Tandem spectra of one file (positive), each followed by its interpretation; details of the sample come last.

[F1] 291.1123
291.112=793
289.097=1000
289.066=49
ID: Tentative formulas, best first: C18H15N2O2+ 0.76. The first would be C18H14N2O2 as [M+H]+. Observed at 3.9 min.

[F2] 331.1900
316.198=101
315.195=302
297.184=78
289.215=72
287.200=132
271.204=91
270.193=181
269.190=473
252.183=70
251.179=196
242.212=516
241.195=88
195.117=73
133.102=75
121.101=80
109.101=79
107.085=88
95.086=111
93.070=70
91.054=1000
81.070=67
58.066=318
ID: C20H27O4+; most likely C20H26O4 as [M+H]+. No structure assigned. Observed at 3.9 min.
Annotated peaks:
- 81.070 C6H9+
- 91.054 C7H7+
- 93.070 C7H9+
- 95.086 C7H11+
- 107.085 C8H11+
- 109.101 C8H13+
- 121.101 C9H13+
- 133.102 C10H13+
- 195.117 C15H15+
- 241.195 C18H25+ (C2H2O4 lost)
- 251.179 C19H23+ (CH4O4 lost)
- 269.190 C19H25O+ (CH2O3 lost)
- 287.200 C19H27O2+ (CO2 lost)

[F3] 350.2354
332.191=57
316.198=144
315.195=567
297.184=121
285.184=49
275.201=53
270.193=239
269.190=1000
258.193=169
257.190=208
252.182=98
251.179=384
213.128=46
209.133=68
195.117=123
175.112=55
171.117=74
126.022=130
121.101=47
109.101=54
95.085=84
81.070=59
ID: [M+NH4]+ of C20H28O4; a weak lead is CC(C)(O)c1ccc2c(c1)C(O)CC1C(C)(C(=O)O)CCCC21C or something close to it. Observed at 3.9 min.
Chance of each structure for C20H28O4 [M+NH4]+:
- 0.27 CC(C)(O)c1ccc2c(c1)C(O)CC1C(C)(C(=O)O)CCCC21C
- 0.12 CC(CO)c1ccc2c(c1)C(O)CC1C(C)(C(=O)O)CCCC21C
- 0.05 1beta,7beta-Dihydroxydehydroabietic acid, CC(C)c1ccc2c(c1)C(O)CC1C(C)(C(=O)O)CCC(O)C21C
- 0.03 CC(C)(O)c1ccc2c(c1)CCC1C(C)(C(=O)O)CCC(O)C21C
- 0.03 CC(O)(CO)c1ccc2c(c1)CCC1C(C)(C(=O)O)CCCC21C
- 0.50 something else
Annotated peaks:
- 81.070 C6H9+
- 95.085 C7H11+
- 109.101 C8H13+
- 121.101 C9H13+
- 171.117 C13H15+
- 175.112 C12H15O+
- 251.179 C19H23+ (CH9NO4 lost)
- 257.190 C18H25O+ (C2H7NO3 lost)
- 269.190 C19H25O+ (CH7NO3 lost)
- 275.201 C18H27O2+ (C2H5NO2 lost)
- 285.184 C19H25O2+ (CH7NO2 lost)
- 297.184 C20H25O2+ (2 H2O + NH3 lost)
- 315.195 C20H27O3+ (H2O + NH3 lost)

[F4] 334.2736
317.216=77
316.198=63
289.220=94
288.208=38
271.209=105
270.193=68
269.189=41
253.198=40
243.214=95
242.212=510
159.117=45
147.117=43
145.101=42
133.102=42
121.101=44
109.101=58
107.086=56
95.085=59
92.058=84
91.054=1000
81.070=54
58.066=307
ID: Fragments with one fitting formula: 109.101 C8H13+, 107.086 C8H11+, 95.085 C7H11+, 91.054 C7H7+, 81.070 C6H9+, 58.066 C3H8N+. Tentative formulas, best first: C21H36NO2+ 0.33. Observed at 3.9 min.

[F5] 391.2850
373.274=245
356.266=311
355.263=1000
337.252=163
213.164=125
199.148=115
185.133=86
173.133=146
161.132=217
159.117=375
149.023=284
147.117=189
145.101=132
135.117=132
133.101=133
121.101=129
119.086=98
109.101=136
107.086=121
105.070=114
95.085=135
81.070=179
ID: Likely cholic acid, CC(CCC(=O)O)C1CCC2C3C(O)CC4CC(O)CCC4(C)C3CC(O)C12C or a close isomer (C24H40O5, [M+H-H2O]+). Likely class: Steroids and steroid derivatives. Observed at 3.9 min.
Chance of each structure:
- 0.35 cholic acid, CC(CCC(=O)O)C1CCC2C3C(O)CC4CC(O)CCC4(C)C3CC(O)C12C as [M+H-H2O]+
- 0.04 CC(CCC(=O)O)C1CCC2C3CCC4CC(O)CCC4(C)C34OC4CC12C as [M+H]+
- 0.04 3beta-Hydroxy-11-oxo-5beta-cholan-24-oic Acid, CC(CCC(=O)O)C1CCC2C3CCC4CC(O)CCC4(C)C3C(=O)CC12C as [M+H]+
- 0.04 CC(CCC(=O)O)C1CCC2C3C(O)CC4CC(O)CCC4(C)C3C(O)CC12C as [M+H-H2O]+
- 0.04 3alpha,12alpha,15alpha-Trihydroxy-5beta-cholan-24-oic Acid, CC(CCC(=O)O)C1CC(O)C2C3CCC4CC(O)CCC4(C)C3CC(O)C12C as [M+H-H2O]+
- 0.49 something else
Annotated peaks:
- 81.070 C6H9+
- 95.085 C7H11+
- 105.070 C8H9+
- 107.086 C8H11+
- 109.101 C8H13+
- 119.086 C9H11+
- 121.101 C9H13+
- 133.101 C10H13+
- 135.117 C10H15+
- 145.101 C11H13+
- 147.117 C11H15+
- 149.023 C8H5O3+
- 159.117 C12H15+
- 161.132 C12H17+
- 173.133 C13H17+
- 185.133 C14H17+
- 199.148 C15H19+
- 213.164 C16H21+
- 337.252 C24H33O+ (3 H2O lost)
- 355.263 C24H35O2+ (2 H2O lost)
- 373.274 C24H37O3+ (H2O lost)

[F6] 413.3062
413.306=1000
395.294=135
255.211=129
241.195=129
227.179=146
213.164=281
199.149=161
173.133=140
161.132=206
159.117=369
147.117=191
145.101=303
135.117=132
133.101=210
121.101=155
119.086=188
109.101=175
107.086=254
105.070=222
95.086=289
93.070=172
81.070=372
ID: The ion is C27H41O3+. A better scan would help confirm this. Observed at 3.9 min.
Annotated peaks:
- 81.070 C6H9+
- 93.070 C7H9+
- 95.086 C7H11+
- 105.070 C8H9+
- 107.086 C8H11+
- 109.101 C8H13+
- 119.086 C9H11+
- 121.101 C9H13+
- 133.101 C10H13+
- 135.117 C10H15+
- 145.101 C11H13+
- 147.117 C11H15+
- 159.117 C12H15+
- 161.132 C12H17+
- 173.133 C13H17+
- 199.149 C15H19+
- 213.164 C16H21+
- 227.179 C17H23+
- 241.195 C18H25+
- 255.211 C19H27+
- 395.294 C27H39O2+ (H2O lost)
- 413.306 precursor

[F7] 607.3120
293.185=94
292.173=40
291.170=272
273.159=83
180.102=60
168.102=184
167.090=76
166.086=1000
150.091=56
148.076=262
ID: Best ion formula, uncertain: C33H43N4O7+. Observed at 3.9 min.
Annotated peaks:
- 148.076 C9H10NO+
- 150.091 C9H12NO+
- 166.086 C9H12NO2+
- 168.102 C9H14NO2+
- 180.102 C10H14NO2+
- 273.159 C16H21N2O2+
- 291.170 C16H23N2O3+
- 293.185 C16H25N2O3+

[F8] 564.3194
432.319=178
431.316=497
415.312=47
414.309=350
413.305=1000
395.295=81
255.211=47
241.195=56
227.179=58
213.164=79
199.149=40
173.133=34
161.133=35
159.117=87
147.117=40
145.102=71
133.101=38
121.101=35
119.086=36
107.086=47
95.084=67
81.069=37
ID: C27H50NO9S+; most likely C27H46O9S as [M+NH4]+. No structure assigned. Observed at 3.9 min.

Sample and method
Sample origin: Mus musculus
Mass spectrometer: Q Exactive
Preparation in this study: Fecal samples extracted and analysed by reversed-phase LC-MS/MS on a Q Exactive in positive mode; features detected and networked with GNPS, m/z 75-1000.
Genotype: Ldlr knockout
Treatment: air (control)
Method: RPLC positive mode Q Exactive
Medium: high-fat diet
Material: feces
Time: age 10.5 weeks
Health: healthy
Project: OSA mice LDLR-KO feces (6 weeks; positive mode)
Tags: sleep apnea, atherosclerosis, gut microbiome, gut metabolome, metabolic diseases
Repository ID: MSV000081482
